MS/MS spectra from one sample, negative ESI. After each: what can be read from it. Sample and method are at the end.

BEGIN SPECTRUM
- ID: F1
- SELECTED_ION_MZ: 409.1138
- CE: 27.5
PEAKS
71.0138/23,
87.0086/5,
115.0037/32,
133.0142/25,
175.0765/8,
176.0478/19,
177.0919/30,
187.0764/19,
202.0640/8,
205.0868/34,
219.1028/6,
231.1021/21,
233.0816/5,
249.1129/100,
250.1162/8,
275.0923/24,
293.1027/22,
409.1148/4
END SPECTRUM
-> Likely formula C19H22O10 ([M-H]-, ion C19H21O10-). Estimated probability 0.99.
Peak formulas, by exact mass: 71.0138 C3H3O2- | 87.0086 C3H3O3- | 115.0037 C4H3O4- | 133.0142 C4H5O5- | 175.0765 C11H11O2- | 176.0478 C10H8O3-• | 177.0919 C11H13O2- | 187.0764 C12H11O2- | 205.0868 C12H13O3- | 219.1028 C13H15O3- | 275.0923 C15H15O5- | 409.1148 precursor

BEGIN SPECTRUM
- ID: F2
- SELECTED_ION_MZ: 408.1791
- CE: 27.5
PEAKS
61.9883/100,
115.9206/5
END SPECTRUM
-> Ranked ion formulas (unconfirmed): C17H31NO8P-, score 0.37. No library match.

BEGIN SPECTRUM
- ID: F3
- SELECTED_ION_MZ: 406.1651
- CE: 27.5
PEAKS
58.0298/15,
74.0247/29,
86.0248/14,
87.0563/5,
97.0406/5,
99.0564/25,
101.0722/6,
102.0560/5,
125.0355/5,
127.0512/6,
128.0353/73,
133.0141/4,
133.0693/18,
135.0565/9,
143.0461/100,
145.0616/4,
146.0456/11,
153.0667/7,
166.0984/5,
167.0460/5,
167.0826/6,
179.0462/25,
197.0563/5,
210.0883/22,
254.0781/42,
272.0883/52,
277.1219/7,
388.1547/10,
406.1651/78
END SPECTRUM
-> Tentatively CCCCCC(O)SCC(NC(=O)CCC(N)C(=O)O)C(=O)NCC(=O)O or a related isomer (C16H29N3O7S, [M-H]-). Class: Carboxylic acids and derivatives. Estimated probability 0.52.
Peak formulas, by exact mass: 58.0298 C2H4NO- | 74.0247 C2H4NO2- | 86.0248 C3H4NO2- | 87.0563 C3H7N2O- | 97.0406 C4H5N2O- | 99.0564 C4H7N2O- | 101.0722 C4H9N2O- | 102.0560 C4H8NO2- | 125.0355 C5H5N2O2- | 127.0512 C5H7N2O2- | 128.0353 C5H6NO3- | 133.0141 C4H5O5- | 133.0693 C6H13OS- | 135.0565 C7H7N2O- | 143.0461 C5H7N2O3- | 145.0616 C5H9N2O3- | 146.0456 C5H8NO4- | 153.0667 C7H9N2O2- | 166.0984 C8H12N3O- | 167.0460 C7H7N2O3- | 167.0826 C8H11N2O2- | 179.0462 C8H7N2O3- | 210.0883 C9H12N3O3- | 254.0781 C10H12N3O5- | 388.1547 C16H26N3O6S- loss of H2O | 406.1651 precursor

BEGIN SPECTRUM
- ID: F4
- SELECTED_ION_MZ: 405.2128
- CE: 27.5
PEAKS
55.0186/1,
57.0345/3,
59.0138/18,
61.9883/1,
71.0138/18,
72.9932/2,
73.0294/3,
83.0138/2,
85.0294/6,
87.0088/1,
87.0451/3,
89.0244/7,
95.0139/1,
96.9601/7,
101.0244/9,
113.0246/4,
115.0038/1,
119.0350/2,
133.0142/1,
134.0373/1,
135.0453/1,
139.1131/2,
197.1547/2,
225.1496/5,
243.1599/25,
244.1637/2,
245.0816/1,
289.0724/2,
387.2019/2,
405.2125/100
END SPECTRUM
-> Likely formula C19H34O9 ([M-H]-, ion C19H33O9-). Estimated probability 0.90.
Peak formulas, by exact mass: 55.0186 C3H3O- | 57.0345 C3H5O- | 59.0138 C2H3O2- | 71.0138 C3H3O2- | 72.9932 C2HO3- | 73.0294 C3H5O2- | 83.0138 C4H3O2- | 85.0294 C4H5O2- | 87.0088 C3H3O3- | 87.0451 C4H7O2- | 89.0244 C3H5O3- | 95.0139 C5H3O2- | 101.0244 C4H5O3- | 113.0246 C5H5O3- | 115.0038 C4H3O4- | 119.0350 C4H7O4- | 133.0142 C4H5O5- | 135.0453 C8H7O2- | 139.1131 C9H15O- | 197.1547 C12H21O2- | 225.1496 C13H21O3- | 243.1599 C13H23O4- | 405.2125 precursor

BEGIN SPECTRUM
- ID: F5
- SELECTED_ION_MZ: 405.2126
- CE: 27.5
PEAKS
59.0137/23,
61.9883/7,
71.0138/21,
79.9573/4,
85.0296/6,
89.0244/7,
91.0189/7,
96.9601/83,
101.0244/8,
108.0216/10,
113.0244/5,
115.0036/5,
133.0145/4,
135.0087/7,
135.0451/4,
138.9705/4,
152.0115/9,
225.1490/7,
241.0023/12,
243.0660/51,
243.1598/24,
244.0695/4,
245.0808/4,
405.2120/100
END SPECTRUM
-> Tentative composition C19H33O9-.

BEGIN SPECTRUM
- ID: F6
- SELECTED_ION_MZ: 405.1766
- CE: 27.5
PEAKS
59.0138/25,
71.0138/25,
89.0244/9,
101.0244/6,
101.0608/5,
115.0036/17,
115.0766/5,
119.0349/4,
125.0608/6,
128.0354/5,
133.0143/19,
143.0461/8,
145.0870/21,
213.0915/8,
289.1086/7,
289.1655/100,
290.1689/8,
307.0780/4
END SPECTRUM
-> Likely formula C18H30O10 ([M-H]-, ion C18H29O10-). Estimated probability 0.94.
Peak formulas, by exact mass: 59.0138 C2H3O2- | 71.0138 C3H3O2- | 89.0244 C3H5O3- | 101.0244 C4H5O3- | 101.0608 C5H9O2- | 115.0036 C4H3O4- | 115.0766 C6H11O2- | 119.0349 C4H7O4- | 125.0608 C7H9O2- | 133.0143 C4H5O5- | 145.0870 C7H13O3- | 289.1086 C16H17O5-

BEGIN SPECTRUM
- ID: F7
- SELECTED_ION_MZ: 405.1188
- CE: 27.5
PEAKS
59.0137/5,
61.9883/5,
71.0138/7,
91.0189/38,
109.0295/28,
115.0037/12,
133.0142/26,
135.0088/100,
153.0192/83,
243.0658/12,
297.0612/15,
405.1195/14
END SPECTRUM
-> Tentatively O=C(OCc1ccccc1)c1ccc(OC2OC(CO)C(O)C(O)C2O)cc1O or a related isomer (C20H22O9, [M-H]-). Estimated probability 0.52.
Candidates for C20H22O9 [M-H]-, with the chance of each: O=C(OCc1ccccc1)c1c(O)cccc1OC1OC(CO)C(O)C(O)C1O 0.30 | O=C(OCc1ccccc1)c1ccc(OC2OC(CO)C(O)C(O)C2O)cc1O 0.03 | trichocarpin, O=C(OCc1ccccc1)c1cc(O)ccc1OC1OC(CO)C(O)C(O)C1O 0.03 | not listed 0.64
Peak formulas, by exact mass: 59.0137 C2H3O2- | 71.0138 C3H3O2- | 109.0295 C6H5O2- | 115.0037 C4H3O4- | 133.0142 C4H5O5- | 153.0192 C7H5O4- | 405.1195 precursor

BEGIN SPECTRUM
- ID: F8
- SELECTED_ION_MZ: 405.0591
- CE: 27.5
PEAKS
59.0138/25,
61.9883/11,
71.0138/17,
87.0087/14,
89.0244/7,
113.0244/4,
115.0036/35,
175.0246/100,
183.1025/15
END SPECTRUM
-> Low-mass fragments fit 115.0036 C4H3O4-, 89.0244 C3H5O3-, 87.0087 C3H3O3-, 71.0138 C3H3O2-, 59.0138 C2H3O2-. No formula scored well. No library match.

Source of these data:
Source given for the study: Solanum nigrum
Instrument: Q Exactive
Study: Reference metabolome of Solanum nigrum, several tissues, redundant spectra removed
